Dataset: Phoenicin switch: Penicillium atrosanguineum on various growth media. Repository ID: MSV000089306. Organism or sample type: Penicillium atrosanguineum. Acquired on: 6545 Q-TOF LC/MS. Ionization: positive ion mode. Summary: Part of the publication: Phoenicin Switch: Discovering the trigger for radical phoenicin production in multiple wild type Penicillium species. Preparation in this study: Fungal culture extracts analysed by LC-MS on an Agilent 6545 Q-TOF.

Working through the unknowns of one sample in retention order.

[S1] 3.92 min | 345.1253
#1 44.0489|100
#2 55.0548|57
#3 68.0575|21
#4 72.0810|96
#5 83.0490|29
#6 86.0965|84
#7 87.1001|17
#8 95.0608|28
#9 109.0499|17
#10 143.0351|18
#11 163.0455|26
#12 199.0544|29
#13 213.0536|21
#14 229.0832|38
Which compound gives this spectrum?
Fragments with one fitting formula: 95.0608 C5H7N2+, 86.0965 C5H12N+, 72.0810 C4H10N+, 55.0548 C4H7+, 44.0489 C2H6N+. Possible markers: 86.0965 (leucine or isoleucine immonium).

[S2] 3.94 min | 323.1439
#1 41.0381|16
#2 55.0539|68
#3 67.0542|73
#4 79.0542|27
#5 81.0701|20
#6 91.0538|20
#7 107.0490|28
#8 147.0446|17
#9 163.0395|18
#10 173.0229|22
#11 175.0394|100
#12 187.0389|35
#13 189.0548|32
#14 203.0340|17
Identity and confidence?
Fragments with one fitting formula: 91.0538 C7H7+, 81.0701 C6H9+, 79.0542 C6H7+, 67.0542 C5H7+, 55.0539 C4H7+, 41.0381 C3H5+. Possible markers: 91.0538 (benzyl or tropylium).

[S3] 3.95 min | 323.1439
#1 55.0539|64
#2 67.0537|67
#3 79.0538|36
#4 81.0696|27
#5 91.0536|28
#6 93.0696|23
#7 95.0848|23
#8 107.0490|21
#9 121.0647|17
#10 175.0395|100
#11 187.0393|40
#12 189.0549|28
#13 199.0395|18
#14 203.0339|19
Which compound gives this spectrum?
Fragments with one fitting formula: 95.0848 C7H11+, 93.0696 C7H9+, 91.0536 C7H7+, 81.0696 C6H9+, 79.0538 C6H7+, 67.0537 C5H7+, 55.0539 C4H7+. Possible markers: 91.0536 (benzyl or tropylium).

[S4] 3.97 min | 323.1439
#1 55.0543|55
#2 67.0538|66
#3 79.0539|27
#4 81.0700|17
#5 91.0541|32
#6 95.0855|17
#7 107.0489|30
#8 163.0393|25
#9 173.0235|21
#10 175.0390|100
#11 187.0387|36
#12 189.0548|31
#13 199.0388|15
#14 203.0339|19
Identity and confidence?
Fragments with one fitting formula: 95.0855 C7H11+, 91.0541 C7H7+, 81.0700 C6H9+, 79.0539 C6H7+, 67.0538 C5H7+, 55.0543 C4H7+. Possible markers: 91.0541 (benzyl or tropylium).

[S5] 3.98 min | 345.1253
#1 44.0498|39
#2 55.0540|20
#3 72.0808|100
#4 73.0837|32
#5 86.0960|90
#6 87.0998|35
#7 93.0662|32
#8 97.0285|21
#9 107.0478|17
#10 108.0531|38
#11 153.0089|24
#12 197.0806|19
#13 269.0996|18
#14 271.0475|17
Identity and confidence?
Fragments with one fitting formula: 86.0960 C5H12N+, 72.0808 C4H10N+, 55.0540 C4H7+, 44.0498 C2H6N+. Possible markers: 86.0960 (leucine or isoleucine immonium).

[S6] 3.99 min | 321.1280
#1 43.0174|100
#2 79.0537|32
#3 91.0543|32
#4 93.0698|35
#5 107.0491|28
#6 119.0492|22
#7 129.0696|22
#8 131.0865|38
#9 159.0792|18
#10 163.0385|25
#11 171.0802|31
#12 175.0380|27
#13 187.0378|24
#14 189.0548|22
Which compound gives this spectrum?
Ranked ion formulas (unconfirmed): C18H19F2O3+ 0.08. Fragments with one fitting formula: 129.0696 C10H9+, 93.0698 C7H9+, 91.0543 C7H7+, 79.0537 C6H7+, 43.0174 C2H3O+. Possible markers: 91.0543 (benzyl or tropylium).

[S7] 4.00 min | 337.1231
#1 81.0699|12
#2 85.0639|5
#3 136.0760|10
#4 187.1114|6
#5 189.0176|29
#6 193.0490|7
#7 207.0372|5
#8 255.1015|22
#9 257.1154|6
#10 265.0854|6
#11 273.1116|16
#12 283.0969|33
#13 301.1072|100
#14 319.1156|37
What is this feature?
Fragments with one fitting formula: 136.0760 C8H10NO+, 81.0699 C6H9+.

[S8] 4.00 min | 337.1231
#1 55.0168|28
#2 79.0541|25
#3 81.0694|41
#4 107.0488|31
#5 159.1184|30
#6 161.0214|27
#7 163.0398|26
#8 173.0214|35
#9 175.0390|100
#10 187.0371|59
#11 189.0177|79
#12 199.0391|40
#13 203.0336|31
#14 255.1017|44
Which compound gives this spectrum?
Likely metal adduct ion. Estimated probability 0.54.

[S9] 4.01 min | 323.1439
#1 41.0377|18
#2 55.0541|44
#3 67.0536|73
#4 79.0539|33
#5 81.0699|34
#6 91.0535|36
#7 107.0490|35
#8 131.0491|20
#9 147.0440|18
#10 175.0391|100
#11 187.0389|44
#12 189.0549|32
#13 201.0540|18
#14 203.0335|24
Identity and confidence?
Fragments with one fitting formula: 91.0535 C7H7+, 81.0699 C6H9+, 79.0539 C6H7+, 67.0536 C5H7+, 55.0541 C4H7+, 41.0377 C3H5+. Possible markers: 91.0535 (benzyl or tropylium).

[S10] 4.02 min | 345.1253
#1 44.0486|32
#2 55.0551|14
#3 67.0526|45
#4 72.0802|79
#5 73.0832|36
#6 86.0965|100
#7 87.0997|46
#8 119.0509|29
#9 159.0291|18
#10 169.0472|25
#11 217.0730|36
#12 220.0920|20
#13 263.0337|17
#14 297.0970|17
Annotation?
Fragments with one fitting formula: 86.0965 C5H12N+, 72.0802 C4H10N+, 55.0551 C4H7+, 44.0486 C2H6N+. Possible markers: 86.0965 (leucine or isoleucine immonium).

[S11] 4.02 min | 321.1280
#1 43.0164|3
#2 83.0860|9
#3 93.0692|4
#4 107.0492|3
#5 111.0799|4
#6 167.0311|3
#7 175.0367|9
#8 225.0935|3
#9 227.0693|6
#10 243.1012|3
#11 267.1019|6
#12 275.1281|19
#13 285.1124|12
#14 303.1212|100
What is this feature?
Ranked ion formulas (unconfirmed): C15H22NaO6+ 0.43; C12H26KO7+ 0.23. Fragments with one fitting formula: 83.0860 C6H11+.

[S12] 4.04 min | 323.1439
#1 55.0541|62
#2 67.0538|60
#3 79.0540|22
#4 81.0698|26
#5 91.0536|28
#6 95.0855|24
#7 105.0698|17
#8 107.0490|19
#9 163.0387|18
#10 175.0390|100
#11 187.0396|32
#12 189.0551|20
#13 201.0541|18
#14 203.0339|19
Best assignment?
Fragments with one fitting formula: 105.0698 C8H9+, 95.0855 C7H11+, 91.0536 C7H7+, 81.0698 C6H9+, 79.0540 C6H7+, 67.0538 C5H7+, 55.0541 C4H7+. Possible markers: 91.0536 (benzyl or tropylium).

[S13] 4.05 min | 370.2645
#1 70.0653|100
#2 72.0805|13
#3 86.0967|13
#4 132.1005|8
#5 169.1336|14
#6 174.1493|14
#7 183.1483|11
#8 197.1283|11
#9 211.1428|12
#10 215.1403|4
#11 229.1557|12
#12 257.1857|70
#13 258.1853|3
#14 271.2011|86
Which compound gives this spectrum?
Fragments with one fitting formula: 86.0967 C5H12N+, 72.0805 C4H10N+, 70.0653 C4H8N+. Possible markers: 70.0653 (proline immonium).

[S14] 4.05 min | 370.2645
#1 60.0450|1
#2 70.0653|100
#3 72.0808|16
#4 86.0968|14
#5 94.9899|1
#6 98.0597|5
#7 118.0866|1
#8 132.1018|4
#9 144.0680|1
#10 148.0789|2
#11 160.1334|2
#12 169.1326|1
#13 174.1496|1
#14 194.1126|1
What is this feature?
Fragments with one fitting formula: 86.0968 C5H12N+, 72.0808 C4H10N+, 70.0653 C4H8N+. Possible markers: 70.0653 (proline immonium).

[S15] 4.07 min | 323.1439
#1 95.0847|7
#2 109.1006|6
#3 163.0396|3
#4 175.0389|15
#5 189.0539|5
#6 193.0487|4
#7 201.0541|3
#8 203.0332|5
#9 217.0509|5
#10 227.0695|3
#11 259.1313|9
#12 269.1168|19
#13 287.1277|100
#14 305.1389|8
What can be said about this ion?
Fragments with one fitting formula: 109.1006 C8H13+, 95.0847 C7H11+.

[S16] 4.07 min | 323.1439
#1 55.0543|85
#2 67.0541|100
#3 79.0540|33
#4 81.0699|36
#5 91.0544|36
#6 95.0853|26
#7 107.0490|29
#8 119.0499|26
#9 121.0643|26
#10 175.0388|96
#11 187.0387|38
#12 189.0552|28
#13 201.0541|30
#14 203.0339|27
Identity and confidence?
Fragments with one fitting formula: 95.0853 C7H11+, 91.0544 C7H7+, 81.0699 C6H9+, 79.0540 C6H7+, 67.0541 C5H7+, 55.0543 C4H7+. Possible markers: 91.0544 (benzyl or tropylium).

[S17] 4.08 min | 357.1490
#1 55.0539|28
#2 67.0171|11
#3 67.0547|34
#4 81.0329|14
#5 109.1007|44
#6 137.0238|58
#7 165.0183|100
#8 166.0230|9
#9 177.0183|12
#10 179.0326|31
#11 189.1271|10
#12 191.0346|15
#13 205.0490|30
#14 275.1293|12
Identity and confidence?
Fragments with one fitting formula: 109.1007 C8H13+, 67.0547 C5H7+, 55.0539 C4H7+.

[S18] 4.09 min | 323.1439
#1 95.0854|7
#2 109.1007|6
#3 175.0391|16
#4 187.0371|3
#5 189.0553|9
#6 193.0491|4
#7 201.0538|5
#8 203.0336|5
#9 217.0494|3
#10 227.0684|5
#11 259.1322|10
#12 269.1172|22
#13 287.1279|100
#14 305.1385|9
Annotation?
Fragments with one fitting formula: 109.1007 C8H13+, 95.0854 C7H11+.

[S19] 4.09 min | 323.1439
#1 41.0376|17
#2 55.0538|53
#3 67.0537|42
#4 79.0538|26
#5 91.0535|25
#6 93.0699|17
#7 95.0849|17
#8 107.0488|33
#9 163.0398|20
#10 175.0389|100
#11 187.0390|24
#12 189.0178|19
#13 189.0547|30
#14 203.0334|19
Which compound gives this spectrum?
Fragments with one fitting formula: 95.0849 C7H11+, 93.0699 C7H9+, 91.0535 C7H7+, 79.0538 C6H7+, 67.0537 C5H7+, 55.0538 C4H7+, 41.0376 C3H5+. Possible markers: 91.0535 (benzyl or tropylium).

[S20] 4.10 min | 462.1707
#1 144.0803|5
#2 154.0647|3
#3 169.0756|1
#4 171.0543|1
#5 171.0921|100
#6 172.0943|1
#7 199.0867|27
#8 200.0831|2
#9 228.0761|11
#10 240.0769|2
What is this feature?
Ranked ion formulas (unconfirmed): C18H28N3O11+ 0.39.

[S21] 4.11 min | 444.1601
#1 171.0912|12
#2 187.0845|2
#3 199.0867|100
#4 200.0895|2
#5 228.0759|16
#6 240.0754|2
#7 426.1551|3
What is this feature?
Ranked ion formulas (unconfirmed): C19H22N7O6+ 0.11. Fragments with one fitting formula: 171.0912 C11H11N2+.

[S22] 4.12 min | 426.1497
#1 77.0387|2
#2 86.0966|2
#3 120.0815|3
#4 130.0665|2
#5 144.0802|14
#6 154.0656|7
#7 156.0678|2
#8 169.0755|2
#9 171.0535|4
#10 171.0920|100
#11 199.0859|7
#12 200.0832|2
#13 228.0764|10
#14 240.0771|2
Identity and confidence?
Ranked ion formulas (unconfirmed): C18H24N3O9+ 0.35. Fragments with one fitting formula: 144.0802 C10H10N+.

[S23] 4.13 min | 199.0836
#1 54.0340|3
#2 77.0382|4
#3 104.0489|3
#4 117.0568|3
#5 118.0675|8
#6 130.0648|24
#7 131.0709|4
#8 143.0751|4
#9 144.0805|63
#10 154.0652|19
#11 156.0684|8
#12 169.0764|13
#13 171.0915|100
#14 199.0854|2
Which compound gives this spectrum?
Fragments with one fitting formula: 144.0805 C10H10N+, 130.0648 C9H8N+. Possible markers: 130.0648 (indole methylene).

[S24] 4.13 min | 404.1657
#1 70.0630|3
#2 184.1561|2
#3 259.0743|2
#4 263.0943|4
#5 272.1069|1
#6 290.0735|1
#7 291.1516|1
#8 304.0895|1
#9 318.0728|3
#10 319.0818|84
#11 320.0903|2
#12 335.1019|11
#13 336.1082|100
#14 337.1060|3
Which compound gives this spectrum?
Ranked ion formulas (unconfirmed): C17H30N3O4S2+ 0.09.

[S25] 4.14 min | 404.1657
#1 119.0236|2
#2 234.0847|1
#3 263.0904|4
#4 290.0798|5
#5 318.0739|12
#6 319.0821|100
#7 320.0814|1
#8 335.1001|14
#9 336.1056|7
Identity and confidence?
Ranked ion formulas (unconfirmed): C17H30N3O4S2+ 0.11.

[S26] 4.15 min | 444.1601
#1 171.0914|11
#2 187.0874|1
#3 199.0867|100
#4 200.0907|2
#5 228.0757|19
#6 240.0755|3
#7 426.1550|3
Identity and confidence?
Ranked ion formulas (unconfirmed): C18H26N3O10+ 0.42; C19H22N7O6+ 0.10. Fragments with one fitting formula: 171.0914 C11H11N2+.

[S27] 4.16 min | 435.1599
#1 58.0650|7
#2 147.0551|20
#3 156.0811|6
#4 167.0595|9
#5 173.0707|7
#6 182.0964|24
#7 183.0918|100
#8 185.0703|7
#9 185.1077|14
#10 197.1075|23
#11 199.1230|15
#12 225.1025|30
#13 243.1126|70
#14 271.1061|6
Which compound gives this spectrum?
Ranked ion formulas (unconfirmed): C17H27N2O11+ 0.43. Fragments with one fitting formula: 156.0811 C11H10N+, 58.0650 C3H8N+.

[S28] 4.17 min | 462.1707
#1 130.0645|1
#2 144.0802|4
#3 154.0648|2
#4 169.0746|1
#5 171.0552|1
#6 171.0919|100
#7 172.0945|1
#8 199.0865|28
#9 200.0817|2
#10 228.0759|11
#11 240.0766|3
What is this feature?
Ranked ion formulas (unconfirmed): C18H28N3O11+ 0.54. Top candidate: [M+H]+ of C18H27N3O11. Under C18H28N3O11+: fragments: 228.0759 C12H10N3O2+, 199.0865 C12H11N2O+, 171.0919 C11H11N2+.

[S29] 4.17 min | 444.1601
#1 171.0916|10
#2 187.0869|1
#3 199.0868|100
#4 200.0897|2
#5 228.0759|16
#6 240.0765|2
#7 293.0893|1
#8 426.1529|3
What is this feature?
Ranked ion formulas (unconfirmed): C18H26N3O10+ 0.63. Top candidate: [M+H]+ of C18H25N3O10. Under C18H26N3O10+: fragments: 228.0759 C12H10N3O2+, 199.0868 C12H11N2O+, 171.0916 C11H11N2+.
